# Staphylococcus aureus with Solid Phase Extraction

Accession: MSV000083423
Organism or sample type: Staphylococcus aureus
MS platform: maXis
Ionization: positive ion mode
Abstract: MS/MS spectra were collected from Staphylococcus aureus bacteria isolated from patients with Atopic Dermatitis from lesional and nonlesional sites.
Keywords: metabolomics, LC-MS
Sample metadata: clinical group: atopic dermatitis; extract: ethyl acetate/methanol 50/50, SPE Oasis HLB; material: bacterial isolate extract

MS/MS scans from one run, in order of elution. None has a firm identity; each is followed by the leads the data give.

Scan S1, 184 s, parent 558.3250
strong (>30%): 360.190
medium (5-30%): 263.135 [C9H19N4O5+] 361.191 167.114 [C4H15N4O3+] 248.117 [C16H14N3+]
weak (<5%): 340.146 [C15H22N3O6+] 362.203 195.113 [C10H15N2O2+]
Result: [M+H]+ of C29H43N5O6; a weak lead is CC(C)C(N)C(=O)NC(C(=O)N1CCCC1C(=O)N1CCCC1C(=O)NC(Cc1ccccc1)C(=O)O)C(C)C or something close to it. Class: Polypeptides. A better scan would help confirm this. Estimated probability 0.62.
Ranked candidates for C29H43N5O6 [M+H]+: CC(C)C(N)C(=O)NC(C(=O)N1CCCC1C(=O)N1CCCC1C(=O)NC(Cc1ccccc1)C(=O)O)C(C)C, p=0.62; none of these, p=0.38

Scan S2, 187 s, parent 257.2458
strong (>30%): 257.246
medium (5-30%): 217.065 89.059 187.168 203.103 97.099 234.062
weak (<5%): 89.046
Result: Tentative composition C16H33O2+. A better scan would help confirm this.

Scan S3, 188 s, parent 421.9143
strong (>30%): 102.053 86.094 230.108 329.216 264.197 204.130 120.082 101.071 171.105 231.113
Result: By mass alone: 102.053 C4H8NO2+, 101.071 C4H9N2O+. No confident formula. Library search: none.

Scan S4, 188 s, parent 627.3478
strong (>30%): 627.344 [C32H47N6O7+ (precursor)] 383.230 229.154 [C11H21N2O3+] 245.130 384.223
medium (5-30%): 270.143 252.127 [C7H18N5O5+] 530.286 [C28H40N3O7+ (loss of C4H7N3)] 235.116 304.880
Result: Likely formula C32H46N6O7 ([M+H]+, ion C32H47N6O7+). Estimated probability 0.75.
Ranked candidates for C32H46N6O7 [M+H]+: Isoleucine, L-prolyl-phenylalanyl-prolylglycyl-prolyl-, CCC(C)C(NC(=O)C1CCCN1C(=O)CNC(=O)C1CCCN1C(=O)C(Cc1ccccc1)NC(=O)C1CCCN1)C(=O)O, p=0.48; none of these, p=0.52

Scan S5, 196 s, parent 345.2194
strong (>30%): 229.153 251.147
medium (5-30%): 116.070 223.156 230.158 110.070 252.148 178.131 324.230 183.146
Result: By mass alone: 116.070 C5H10NO2+. Formula candidates: C17H33N2O3S+ (score 0.12, explains 72%). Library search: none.

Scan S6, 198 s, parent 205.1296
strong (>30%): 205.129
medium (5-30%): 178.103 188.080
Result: Tentative composition C10H18N2NaO+. A better scan would help confirm this.

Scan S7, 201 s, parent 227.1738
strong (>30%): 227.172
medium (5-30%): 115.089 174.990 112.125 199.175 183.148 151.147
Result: Ion formula C12H23N2O2+; adduct and structure open. A better scan would help confirm this.

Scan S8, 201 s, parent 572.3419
strong (>30%): 572.342 [C30H46N5O6+ (precursor)] 473.274 [C25H37N4O5+ (loss of C5H9NO)]
medium (5-30%): 197.127 [C10H17N2O2+] 376.224 217.131 169.128 474.282 245.128 [C14H17N2O2+]
weak (<5%): 377.215 [C19H29N4O4+] 279.163 [C10H23N4O5+]
Result: [M+H]+ of C30H45N5O6; a weak lead is CC(C)CC(NC(=O)C(Cc1ccccc1)NC(=O)C1CCCN1C(=O)C1CCCN1C(=O)C(N)C(C)C)C(=O)O or something close to it. Class: Polypeptides. Estimated probability 0.52.
Ranked candidates for C30H45N5O6 [M+H]+: CC(C)CC(NC(=O)C(Cc1ccccc1)NC(=O)C1CCCN1C(=O)C1CCCN1C(=O)C(N)C(C)C)C(=O)O, p=0.52; CCC(C)C(NC(=O)C(Cc1ccccc1)NC(=O)C1CCCN1C(=O)C1CCCN1C(=O)C(N)C(C)C)C(=O)O (in silico), p=0.05; none of these, p=0.43

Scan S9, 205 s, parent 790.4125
strong (>30%): 790.410 [C41H56N7O9+ (precursor)] 383.228
medium (5-30%): 227.109 326.170 408.177 229.153 [C11H21N2O3+] 257.075 233.127 [C13H17N2O2+] 298.187 261.120
Result: [M+H]+ of C41H55N7O9; a weak lead is CCC(C)C(NC(=O)C1CCCN1C(=O)CNC(=O)C1CCCN1C(=O)C(Cc1ccccc1)NC(=O)C1CCCN1C(=O)C(N)Cc1ccc(O)cc1)C(=O)O or something close to it. Estimated probability 0.68.
Ranked candidates for C41H55N7O9 [M+H]+: CCC(C)C(NC(=O)C1CCCN1C(=O)CNC(=O)C1CCCN1C(=O)C(Cc1ccccc1)NC(=O)C1CCCN1C(=O)C(N)Cc1ccc(O)cc1)C(=O)O, p=0.68; none of these, p=0.32

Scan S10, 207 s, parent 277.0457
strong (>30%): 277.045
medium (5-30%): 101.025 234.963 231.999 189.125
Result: Ion formula C15H10NaO4+; adduct and structure open. Another ion of the same compound would help confirm this.

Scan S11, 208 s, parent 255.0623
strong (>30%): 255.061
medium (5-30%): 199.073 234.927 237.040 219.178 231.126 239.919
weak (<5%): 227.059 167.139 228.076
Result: Ion formula C15H11O4+; adduct and structure open. A better scan would help confirm this.

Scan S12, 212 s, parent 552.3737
strong (>30%): 552.374 [C28H50N5O6+ (precursor)] 229.154 [C11H21N2O3+]
medium (5-30%): 211.141 183.148 [C10H19N2O+] 324.229 [C17H30N3O3+] 230.164 [C14H20N3+]
weak (<5%): 133.972 [C2NO6+] 212.145 342.233 [C12H32N5O6+] 86.093
Result: Likely formula C28H49N5O6 ([M+H]+, ion C28H50N5O6+). Estimated probability 0.75.
Ranked candidates for C28H49N5O6 [M+H]+: CCC(C)C(N)C(=O)N1CCCC1C(=O)NC(C(=O)N1CCCC1C(=O)NC(C(=O)O)C(C)CC)C(C)CC (in silico), p=0.17; CC(C)CC(N)C(=O)N1CCCC1C(=O)NC(CC(C)C)C(=O)N1CCCC1C(=O)NC(CC(C)C)C(=O)O, p=0.04; none of these, p=0.79

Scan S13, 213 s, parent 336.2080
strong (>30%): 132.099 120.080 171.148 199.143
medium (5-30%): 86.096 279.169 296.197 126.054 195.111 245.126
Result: By mass alone: 86.096 C5H12N+. No confident formula. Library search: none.

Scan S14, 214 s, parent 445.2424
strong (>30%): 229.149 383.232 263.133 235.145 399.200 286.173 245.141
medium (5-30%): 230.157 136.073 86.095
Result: Losses from the precursor: C2H6O to 399.200. By mass alone: 86.095 C5H12N+. No confident formula. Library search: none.

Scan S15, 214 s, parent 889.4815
strong (>30%): 889.492 383.223 229.153 627.346
medium (5-30%): 384.229 235.143 337.216 245.123 263.143 286.171 [C8H24N5O6+]
Result: Tentative composition C46H65N8O10+. Estimated probability 0.57.
Ranked candidates for C46H64N8O10 [M+H]+: CCC(C)C(NC(=O)C1CCCN1C(=O)CNC(=O)C1CCCN1C(=O)C(Cc1ccccc1)NC(=O)C1CCCN1C(=O)C(Cc1ccc(O)cc1)NC(=O)C(N)C(C)C)C(=O)O, p=0.12; none of these, p=0.88

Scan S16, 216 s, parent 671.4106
strong (>30%): 473.274 671.407 [C35H55N6O7+ (precursor)]
medium (5-30%): 474.279 279.170 [C15H23N2O3+] 376.222 217.130 [C8H17N4O3+] 245.128 [C14H17N2O2+] 475.282
weak (<5%): 360.183
Result: [M+H]+ of C35H54N6O7; a weak lead is CC(C)CC(NC(=O)C(Cc1ccccc1)NC(=O)C1CCCN1C(=O)C1CCCN1C(=O)C(NC(=O)C(N)C(C)C)C(C)C)C(=O)O or something close to it. Class: Polypeptides. Estimated probability 0.57.
Ranked candidates for C35H54N6O7 [M+H]+: CC(C)CC(NC(=O)C(Cc1ccccc1)NC(=O)C1CCCN1C(=O)C1CCCN1C(=O)C(NC(=O)C(N)C(C)C)C(C)C)C(=O)O, p=0.57; CCC(C)C(NC(=O)C(Cc1ccccc1)NC(=O)C1CCCN1C(=O)C1CCCN1C(=O)C(NC(=O)C(N)C(C)C)C(C)C)C(=O)O (in silico), p=0.05; none of these, p=0.38

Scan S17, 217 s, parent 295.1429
strong (>30%): 295.144 [C18H19N2O2+ (precursor)] 267.148 [C17H19N2O+ (loss of CO)]
medium (5-30%): 120.081 [C8H10N+] 272.084 293.173 93.069 [C7H9+] 235.040 268.153 160.900
weak (<5%): 293.227
Result: Tentative composition C18H19N2O2+. Estimated probability 0.65.
Ranked candidates for C18H18N2O2 [M+H]+: 1,4-bis(4-methylphenyl)piperazine-2,5-dione, Cc1ccc(N2CC(=O)N(c3ccc(C)cc3)CC2=O)cc1, p=0.20; 1,4-bis(3-methylphenyl)piperazine-2,5-dione, Cc1cccc(N2CC(=O)N(c3cccc(C)c3)CC2=O)c1, p=0.03; none of these, p=0.77

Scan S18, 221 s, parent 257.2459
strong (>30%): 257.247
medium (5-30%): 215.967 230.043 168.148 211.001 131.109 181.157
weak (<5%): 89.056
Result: Tentative composition C16H33O2+. A better scan would help confirm this.

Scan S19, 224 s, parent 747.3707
strong (>30%): 376.190 [C24H26NO3+] 233.124 [C8H17N4O4+] 747.366 [C39H51N6O9+ (precursor)] 632.303 [C34H42N5O7+] 633.320 261.124 372.189
medium (5-30%): 228.143 [C9H18N5O2+] 234.116 [C7H16N5O4+] 279.091
Result: Likely formula C39H50N6O9 ([M+H]+, ion C39H51N6O9+). A better scan would help confirm this. Estimated probability 0.80.

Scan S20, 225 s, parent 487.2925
strong (>30%): 487.290 [C26H39N4O5+ (precursor)] 188.140 273.147 [C17H21O3+] 215.136 [C10H19N2O3+] 212.113
medium (5-30%): 105.071 [C8H9+] 374.203 [C20H28N3O4+] 197.081 109.098 291.170
Result: Tentative composition C26H39N4O5+. A better scan would help confirm this. Estimated probability 0.72.

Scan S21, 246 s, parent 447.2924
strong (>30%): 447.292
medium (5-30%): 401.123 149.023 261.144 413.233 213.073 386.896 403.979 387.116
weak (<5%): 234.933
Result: Tentative composition C21H44NaO8+. Another ion of the same compound would help confirm this.

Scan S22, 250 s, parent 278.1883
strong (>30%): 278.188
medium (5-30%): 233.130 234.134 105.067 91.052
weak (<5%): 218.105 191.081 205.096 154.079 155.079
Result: Ion formula C20H24N+; adduct and structure open. A better scan would help confirm this.

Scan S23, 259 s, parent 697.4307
strong (>30%): 473.274 474.267
medium (5-30%): 473.233 [C24H33N4O6+] 342.185 [C24H24NO+] 231.097 197.159 376.219 427.291 195.108 [C5H15N4O4+] 377.221
Result: Likely formula C37H56N6O7 ([M+H]+, ion C37H57N6O7+). Class: Polypeptides. A better scan would help confirm this. Estimated probability 0.85.

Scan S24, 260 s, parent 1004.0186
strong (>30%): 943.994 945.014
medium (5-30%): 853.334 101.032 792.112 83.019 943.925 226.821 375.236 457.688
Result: Losses from the precursor: C2H4O2 to 943.994. By mass alone: 101.032 C3H5N2O2+. No confident formula. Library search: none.

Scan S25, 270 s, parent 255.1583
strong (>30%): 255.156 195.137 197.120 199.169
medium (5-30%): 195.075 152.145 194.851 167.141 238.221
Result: Ion formula C14H23O4+; adduct and structure open. A better scan would help confirm this.

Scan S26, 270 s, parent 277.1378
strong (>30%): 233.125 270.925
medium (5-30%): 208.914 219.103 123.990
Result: Ion formula C14H22NaO4+; adduct and structure open. Another ion of the same compound would help confirm this.

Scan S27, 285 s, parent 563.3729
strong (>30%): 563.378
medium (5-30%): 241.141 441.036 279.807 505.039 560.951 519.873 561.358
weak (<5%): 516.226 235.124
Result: Tentative composition C27H56NaO10+. Another ion of the same compound would help confirm this.

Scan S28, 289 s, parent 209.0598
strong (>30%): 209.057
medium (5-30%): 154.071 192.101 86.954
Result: Ion formula C14H9O2+; adduct and structure open. Possibly formed in the source.

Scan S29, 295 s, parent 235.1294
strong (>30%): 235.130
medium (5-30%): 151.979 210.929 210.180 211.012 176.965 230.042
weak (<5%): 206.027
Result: Ion formula C12H20NaO3+; adduct and structure open. Another ion of the same compound would help confirm this.

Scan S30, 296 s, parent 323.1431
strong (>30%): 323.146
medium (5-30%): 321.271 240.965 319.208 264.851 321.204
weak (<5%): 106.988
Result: Tentative composition C15H24NaO6+. A better scan would help confirm this.

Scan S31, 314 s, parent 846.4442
strong (>30%): 415.211 [C24H31O6+] 437.193
medium (5-30%): 432.236 [C24H34NO6+] 119.083 416.210 [C16H34NO11+] 433.233 [C28H33O4+] 281.137 [C15H21O5+] 282.138 120.089
weak (<5%): 303.108 [C13H19O8+]
Result: Tentative composition C48H64NO12+. Another ion of the same compound would help confirm this. Estimated probability 0.72.

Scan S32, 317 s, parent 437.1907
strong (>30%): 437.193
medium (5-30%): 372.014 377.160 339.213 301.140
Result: Tentative composition C24H30NaO6+. Another ion of the same compound would help confirm this.

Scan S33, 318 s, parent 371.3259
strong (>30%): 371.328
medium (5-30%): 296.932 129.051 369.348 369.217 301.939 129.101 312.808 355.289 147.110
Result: Tentative composition C21H43N2O3+. A better scan would help confirm this.

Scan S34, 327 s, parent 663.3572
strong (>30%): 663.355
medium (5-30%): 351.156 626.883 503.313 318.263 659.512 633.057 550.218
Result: Tentative composition C30H56NaO14+. Another ion of the same compound would help confirm this.
